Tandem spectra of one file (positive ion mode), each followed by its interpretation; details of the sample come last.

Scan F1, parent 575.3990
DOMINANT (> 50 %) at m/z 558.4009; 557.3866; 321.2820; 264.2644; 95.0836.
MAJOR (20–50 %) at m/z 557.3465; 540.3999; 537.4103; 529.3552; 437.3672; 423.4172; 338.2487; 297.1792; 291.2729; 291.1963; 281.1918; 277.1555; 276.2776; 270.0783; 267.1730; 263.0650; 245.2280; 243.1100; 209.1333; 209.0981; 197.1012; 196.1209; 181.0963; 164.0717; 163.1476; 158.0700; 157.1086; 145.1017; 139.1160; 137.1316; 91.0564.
Neutral losses: H2O to 557.3866, C2H6O to 529.3552. Small ions: 157.1086 C6H13N4O+, 145.1017 C11H13+. Formula: undetermined. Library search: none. It comes off at 390 s.

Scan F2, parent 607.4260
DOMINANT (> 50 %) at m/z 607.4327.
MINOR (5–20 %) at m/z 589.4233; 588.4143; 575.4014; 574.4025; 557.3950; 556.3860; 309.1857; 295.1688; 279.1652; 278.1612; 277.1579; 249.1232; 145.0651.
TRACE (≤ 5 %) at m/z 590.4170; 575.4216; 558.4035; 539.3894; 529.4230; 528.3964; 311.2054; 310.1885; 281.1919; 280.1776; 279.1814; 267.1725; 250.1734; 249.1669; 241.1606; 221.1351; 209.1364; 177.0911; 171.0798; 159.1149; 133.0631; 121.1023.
Neutral losses: CH4O to 575.4014. Formula: undetermined. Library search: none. It comes off at 395 s.

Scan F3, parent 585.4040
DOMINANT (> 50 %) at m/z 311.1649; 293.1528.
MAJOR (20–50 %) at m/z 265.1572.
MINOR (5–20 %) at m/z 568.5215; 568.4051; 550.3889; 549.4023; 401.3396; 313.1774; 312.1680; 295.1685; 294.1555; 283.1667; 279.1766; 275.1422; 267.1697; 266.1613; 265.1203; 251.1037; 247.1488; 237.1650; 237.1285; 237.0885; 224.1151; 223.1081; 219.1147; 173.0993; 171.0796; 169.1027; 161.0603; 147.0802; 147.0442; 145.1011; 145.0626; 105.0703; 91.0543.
Small ions: 145.1011 C11H13+, 105.0703 C8H9+, 91.0543 C7H7+. Ranked ion formulas (unconfirmed): C31H58N2O6P+ (score 0.48, explains 91%). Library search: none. It comes off at 396 s.

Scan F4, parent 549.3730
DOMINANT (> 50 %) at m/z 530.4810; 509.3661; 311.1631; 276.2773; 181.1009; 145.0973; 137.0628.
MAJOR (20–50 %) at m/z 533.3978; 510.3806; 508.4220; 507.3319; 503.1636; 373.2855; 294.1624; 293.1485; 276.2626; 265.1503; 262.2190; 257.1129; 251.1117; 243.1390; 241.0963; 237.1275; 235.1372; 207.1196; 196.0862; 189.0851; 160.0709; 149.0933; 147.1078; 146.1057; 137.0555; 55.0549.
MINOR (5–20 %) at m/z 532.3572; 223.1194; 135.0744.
Small ions: 145.0973 C6H13N2O2+, 55.0549 C4H7+. Formula: undetermined. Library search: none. It comes off at 396 s.

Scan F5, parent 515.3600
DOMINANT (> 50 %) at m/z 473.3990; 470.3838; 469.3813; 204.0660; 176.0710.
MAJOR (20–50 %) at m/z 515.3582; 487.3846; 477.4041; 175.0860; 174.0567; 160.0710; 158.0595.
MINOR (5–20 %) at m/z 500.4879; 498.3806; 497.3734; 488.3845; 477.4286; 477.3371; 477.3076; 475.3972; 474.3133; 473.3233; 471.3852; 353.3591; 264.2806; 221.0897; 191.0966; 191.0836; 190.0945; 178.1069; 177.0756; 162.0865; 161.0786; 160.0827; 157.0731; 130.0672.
Ion formula probably C29H47N4O4+. It comes off at 404 s.

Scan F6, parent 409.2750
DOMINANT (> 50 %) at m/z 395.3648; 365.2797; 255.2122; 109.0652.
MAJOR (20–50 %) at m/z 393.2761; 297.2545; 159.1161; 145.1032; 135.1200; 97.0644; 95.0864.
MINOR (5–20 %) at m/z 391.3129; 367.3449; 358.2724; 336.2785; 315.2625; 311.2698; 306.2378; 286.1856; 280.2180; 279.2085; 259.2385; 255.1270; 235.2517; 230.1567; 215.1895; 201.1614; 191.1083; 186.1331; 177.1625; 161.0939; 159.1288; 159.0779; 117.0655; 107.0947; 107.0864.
Ion formula probably C27H37O3+. It comes off at 405 s.

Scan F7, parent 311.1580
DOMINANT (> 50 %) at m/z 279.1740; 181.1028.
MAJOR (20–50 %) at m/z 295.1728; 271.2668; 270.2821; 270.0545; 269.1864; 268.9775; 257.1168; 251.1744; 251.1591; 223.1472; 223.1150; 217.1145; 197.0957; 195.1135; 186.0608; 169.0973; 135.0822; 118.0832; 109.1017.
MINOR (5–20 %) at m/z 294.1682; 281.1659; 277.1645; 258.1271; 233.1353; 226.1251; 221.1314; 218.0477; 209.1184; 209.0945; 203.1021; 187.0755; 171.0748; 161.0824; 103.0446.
Small ions: 161.0824 C8H9N4+, 109.1017 C8H13+. Formula: undetermined. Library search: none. It comes off at 409 s.

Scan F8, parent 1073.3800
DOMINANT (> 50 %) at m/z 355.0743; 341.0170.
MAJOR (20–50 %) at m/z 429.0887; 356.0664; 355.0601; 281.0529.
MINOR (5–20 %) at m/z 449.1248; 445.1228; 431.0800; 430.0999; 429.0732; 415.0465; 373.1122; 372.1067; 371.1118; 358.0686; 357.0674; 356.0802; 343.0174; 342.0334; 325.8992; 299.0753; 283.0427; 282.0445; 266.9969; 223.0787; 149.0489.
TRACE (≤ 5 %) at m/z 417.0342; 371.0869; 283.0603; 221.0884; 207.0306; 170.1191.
Likely siloxane background ion. A better scan would help confirm this. It comes off at 410 s.

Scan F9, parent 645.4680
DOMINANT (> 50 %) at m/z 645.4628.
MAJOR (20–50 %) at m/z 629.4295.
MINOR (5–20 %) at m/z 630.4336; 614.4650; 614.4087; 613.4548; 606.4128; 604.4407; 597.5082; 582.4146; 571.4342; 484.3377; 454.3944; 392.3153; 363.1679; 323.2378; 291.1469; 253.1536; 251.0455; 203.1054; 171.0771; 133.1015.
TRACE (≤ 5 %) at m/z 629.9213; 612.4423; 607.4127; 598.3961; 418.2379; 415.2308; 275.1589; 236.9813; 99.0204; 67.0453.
Small ions: 171.0771 C7H11N2O3+, 133.1015 C10H13+. Formula: undetermined. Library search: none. It comes off at 410 s.

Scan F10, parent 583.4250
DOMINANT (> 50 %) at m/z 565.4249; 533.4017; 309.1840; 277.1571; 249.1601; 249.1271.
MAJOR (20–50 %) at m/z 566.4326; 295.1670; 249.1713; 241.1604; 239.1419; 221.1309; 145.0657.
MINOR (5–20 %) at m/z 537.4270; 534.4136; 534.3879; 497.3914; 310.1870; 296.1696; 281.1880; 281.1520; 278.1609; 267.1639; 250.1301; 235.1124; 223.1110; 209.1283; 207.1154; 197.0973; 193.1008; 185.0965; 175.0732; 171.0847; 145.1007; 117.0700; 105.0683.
Small ions: 117.0700 C9H9+. Formula: undetermined. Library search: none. It comes off at 411 s.

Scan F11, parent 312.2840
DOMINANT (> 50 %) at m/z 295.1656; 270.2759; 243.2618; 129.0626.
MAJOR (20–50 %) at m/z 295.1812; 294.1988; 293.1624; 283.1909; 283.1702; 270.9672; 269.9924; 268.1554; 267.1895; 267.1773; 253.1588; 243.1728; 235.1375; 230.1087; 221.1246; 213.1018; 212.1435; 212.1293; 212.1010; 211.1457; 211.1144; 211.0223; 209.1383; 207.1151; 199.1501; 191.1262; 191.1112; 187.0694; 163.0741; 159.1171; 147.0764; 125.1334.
Formula: undetermined. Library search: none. It comes off at 413 s.

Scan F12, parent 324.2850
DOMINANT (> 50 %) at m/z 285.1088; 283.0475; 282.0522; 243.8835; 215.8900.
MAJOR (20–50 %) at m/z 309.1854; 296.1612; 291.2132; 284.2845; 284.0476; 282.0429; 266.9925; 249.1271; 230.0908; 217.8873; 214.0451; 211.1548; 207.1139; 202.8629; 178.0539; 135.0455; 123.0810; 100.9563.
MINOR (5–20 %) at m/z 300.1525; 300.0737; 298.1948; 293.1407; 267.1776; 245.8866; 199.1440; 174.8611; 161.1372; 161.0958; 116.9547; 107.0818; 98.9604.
Small ions: 123.0810 C8H11O+, 107.0818 C3H11N2O2+. Formula: undetermined. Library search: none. It comes off at 414 s.

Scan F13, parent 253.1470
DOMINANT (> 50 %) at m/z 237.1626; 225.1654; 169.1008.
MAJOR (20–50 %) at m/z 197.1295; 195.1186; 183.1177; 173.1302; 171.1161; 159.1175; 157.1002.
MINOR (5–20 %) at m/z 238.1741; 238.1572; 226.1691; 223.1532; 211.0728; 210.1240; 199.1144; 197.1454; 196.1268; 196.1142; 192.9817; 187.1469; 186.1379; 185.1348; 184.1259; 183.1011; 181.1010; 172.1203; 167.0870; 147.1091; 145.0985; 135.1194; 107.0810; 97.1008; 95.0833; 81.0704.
Small ions: 159.1175 C12H15+, 97.1008 C7H13+, 81.0704 C6H9+. Formula: undetermined. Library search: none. It comes off at 419 s.

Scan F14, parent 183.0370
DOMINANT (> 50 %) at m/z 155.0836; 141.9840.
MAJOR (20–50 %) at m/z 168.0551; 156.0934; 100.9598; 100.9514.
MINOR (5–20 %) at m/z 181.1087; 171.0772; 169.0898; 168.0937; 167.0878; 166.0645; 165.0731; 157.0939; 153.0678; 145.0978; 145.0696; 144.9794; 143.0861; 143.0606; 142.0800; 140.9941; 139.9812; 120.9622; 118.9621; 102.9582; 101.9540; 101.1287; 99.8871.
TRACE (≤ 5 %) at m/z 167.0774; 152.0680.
Formula: undetermined. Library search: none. It comes off at 421 s.

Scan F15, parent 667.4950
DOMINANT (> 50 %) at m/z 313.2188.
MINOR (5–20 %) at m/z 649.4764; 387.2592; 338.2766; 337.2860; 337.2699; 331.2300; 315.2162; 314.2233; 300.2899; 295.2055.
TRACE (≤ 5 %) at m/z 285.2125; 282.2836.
Ion formula probably C40H68NaO6+. Another ion of the same compound would help confirm this. It comes off at 425 s.

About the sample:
Source: Lecanicillium psalliotae
Acquired on: Xevo TQ MS
Medium: coffee
Strain: H35
Study: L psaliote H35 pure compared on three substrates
